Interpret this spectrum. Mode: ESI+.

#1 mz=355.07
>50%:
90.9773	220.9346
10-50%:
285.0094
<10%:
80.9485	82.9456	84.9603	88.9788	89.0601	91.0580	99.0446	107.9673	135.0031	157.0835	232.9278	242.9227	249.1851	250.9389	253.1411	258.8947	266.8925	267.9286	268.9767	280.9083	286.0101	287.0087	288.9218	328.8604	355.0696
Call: Reads as siloxane background ion. This scan alone may not settle the call. Estimated probability 0.93. Eluted at 2.6 min.

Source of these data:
Species: Theonella swinhoei
Instrument: Q Exactive
Preparation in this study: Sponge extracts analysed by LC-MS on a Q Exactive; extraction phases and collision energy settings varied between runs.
Dataset: Theonella swinhoei (white chemotype)
Repository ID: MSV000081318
